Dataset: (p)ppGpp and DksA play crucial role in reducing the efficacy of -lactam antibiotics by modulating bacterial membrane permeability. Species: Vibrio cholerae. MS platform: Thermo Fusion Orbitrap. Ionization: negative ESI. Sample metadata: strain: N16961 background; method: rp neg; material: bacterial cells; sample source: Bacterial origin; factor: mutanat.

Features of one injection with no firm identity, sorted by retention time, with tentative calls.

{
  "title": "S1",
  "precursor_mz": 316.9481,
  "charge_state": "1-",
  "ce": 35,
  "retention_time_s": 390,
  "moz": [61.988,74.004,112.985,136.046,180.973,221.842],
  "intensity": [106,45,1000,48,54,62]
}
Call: Reads as inorganic or metal-containing ion.

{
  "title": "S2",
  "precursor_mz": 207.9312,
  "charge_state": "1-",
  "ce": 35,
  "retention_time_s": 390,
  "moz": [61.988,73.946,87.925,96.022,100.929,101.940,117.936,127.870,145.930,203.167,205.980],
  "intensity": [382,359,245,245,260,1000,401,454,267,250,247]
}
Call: Reads as inorganic or metal-containing ion.

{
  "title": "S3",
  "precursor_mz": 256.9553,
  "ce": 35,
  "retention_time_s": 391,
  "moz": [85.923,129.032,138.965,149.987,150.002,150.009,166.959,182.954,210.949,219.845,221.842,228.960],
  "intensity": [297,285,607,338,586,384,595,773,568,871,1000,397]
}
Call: Reads as inorganic or metal-containing ion.

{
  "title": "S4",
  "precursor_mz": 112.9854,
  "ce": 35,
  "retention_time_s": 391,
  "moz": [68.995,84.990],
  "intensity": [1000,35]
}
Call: [M-H]- of C2HF3O2; best candidate, uncertain: Trifluoroacetic acid, O=C(O)C(F)(F)F.
Structure candidates for C2HF3O2 [M-H]-, most likely first: 0.65 Trifluoroacetic acid, O=C(O)C(F)(F)F; 0.35 not listed
Annotated peaks: 68.995: CF3- loss of CO2

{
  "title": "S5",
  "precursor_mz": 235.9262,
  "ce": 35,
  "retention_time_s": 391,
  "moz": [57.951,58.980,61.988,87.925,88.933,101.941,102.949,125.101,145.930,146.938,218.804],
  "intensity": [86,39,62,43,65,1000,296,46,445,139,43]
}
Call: Reads as inorganic or metal-containing ion.

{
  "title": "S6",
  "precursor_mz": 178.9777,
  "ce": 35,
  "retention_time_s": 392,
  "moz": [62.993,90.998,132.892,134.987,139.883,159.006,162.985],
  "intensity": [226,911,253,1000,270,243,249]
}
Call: Reads as inorganic or metal-containing ion. This scan alone may not settle the call.

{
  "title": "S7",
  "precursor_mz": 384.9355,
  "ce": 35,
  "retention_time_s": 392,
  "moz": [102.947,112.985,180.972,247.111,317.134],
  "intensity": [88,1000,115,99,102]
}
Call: Reads as inorganic or metal-containing ion.

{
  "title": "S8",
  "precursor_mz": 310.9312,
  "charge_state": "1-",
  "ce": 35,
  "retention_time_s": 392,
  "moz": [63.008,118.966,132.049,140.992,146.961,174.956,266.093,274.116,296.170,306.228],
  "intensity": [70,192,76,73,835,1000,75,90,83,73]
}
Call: Reads as inorganic or metal-containing ion.

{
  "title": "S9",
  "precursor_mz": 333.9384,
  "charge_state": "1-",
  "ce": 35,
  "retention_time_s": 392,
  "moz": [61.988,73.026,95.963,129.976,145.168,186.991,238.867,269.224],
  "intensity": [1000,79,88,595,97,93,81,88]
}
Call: Reads as salt cluster ion (C4NO7F6Na2-). This scan alone may not settle the call.

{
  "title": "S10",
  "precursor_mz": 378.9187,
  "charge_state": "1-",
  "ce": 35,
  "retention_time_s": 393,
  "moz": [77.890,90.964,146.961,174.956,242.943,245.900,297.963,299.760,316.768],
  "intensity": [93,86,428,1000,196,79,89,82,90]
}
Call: Reads as inorganic or metal-containing ion.

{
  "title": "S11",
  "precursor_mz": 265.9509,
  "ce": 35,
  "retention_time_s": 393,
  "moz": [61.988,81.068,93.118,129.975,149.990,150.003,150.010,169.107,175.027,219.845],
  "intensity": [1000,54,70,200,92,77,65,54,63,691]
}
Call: Reads as salt cluster ion (C3H3NO9Na3-).

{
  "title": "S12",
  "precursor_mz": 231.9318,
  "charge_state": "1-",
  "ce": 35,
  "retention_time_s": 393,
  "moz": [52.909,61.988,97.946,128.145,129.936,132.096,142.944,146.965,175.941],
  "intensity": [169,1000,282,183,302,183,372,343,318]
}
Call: Reads as inorganic or metal-containing ion.

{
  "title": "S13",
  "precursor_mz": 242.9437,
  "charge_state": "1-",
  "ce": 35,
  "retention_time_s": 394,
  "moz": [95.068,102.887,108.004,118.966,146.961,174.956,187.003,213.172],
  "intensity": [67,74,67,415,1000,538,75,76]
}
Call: Reads as inorganic or metal-containing ion. This scan alone may not settle the call.

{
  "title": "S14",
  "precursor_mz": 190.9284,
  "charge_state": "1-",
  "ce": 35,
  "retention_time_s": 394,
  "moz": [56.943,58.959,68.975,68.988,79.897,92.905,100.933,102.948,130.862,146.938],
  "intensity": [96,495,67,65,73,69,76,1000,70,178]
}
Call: Reads as inorganic or metal-containing ion.

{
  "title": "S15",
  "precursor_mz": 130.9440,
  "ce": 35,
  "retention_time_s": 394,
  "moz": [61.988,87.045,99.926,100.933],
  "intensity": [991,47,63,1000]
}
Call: Reads as inorganic or metal-containing ion. The spectrum may be mixed.

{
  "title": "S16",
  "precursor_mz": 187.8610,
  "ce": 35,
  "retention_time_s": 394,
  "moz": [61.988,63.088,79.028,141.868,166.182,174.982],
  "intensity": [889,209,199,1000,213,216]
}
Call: Reads as inorganic or metal-containing ion. This scan alone may not settle the call.

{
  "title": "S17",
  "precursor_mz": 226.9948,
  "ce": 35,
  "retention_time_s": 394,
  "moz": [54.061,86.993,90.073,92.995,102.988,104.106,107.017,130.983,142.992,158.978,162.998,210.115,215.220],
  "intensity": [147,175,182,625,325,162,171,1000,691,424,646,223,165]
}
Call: Best ion formula, uncertain: C5H2F7O2-. This spectrum alone may not be enough to confirm it. Much of the strong signal is not assigned to this ion. The spectrum may be mixed.

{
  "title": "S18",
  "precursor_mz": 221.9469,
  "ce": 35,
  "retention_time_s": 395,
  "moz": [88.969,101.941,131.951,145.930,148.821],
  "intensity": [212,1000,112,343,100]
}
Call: Reads as inorganic or metal-containing ion.

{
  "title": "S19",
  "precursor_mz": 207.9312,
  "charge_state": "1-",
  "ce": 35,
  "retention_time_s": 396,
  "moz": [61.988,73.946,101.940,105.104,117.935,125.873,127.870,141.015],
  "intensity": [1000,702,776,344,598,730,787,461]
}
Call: Reads as inorganic or metal-containing ion.

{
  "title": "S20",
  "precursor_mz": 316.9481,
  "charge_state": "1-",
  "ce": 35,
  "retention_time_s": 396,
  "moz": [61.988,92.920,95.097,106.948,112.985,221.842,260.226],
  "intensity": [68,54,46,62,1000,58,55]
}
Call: Reads as inorganic or metal-containing ion.

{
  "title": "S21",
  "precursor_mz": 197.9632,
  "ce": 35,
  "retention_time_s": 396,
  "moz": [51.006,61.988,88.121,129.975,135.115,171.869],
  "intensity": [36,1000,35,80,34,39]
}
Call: Formula candidates: C4H5ClNO4S- (score 0.26, explains 49%). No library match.

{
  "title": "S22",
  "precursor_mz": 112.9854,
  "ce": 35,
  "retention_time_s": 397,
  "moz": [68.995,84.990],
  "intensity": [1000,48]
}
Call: [M-H]- of C2HF3O2; best candidate, uncertain: Trifluoroacetic acid, O=C(O)C(F)(F)F.
Structure candidates for C2HF3O2 [M-H]-, most likely first: 0.65 Trifluoroacetic acid, O=C(O)C(F)(F)F; 0.35 not listed
Annotated peaks: 68.995: CF3- loss of CO2; 84.990: CF3O- loss of CO

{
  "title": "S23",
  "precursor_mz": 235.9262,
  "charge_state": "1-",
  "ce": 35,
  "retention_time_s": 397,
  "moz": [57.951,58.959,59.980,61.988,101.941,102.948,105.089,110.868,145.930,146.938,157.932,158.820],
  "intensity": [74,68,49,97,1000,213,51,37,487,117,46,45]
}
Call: Reads as inorganic or metal-containing ion.

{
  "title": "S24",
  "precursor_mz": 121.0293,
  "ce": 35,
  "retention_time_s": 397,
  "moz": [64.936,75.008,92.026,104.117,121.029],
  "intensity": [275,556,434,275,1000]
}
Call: Ion formula C7H5O2-; adduct and structure open. This scan alone may not settle the call.

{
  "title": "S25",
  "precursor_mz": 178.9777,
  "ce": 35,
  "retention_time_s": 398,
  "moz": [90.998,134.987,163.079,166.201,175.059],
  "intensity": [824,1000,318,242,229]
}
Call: Reads as inorganic or metal-containing ion. This scan alone may not settle the call.
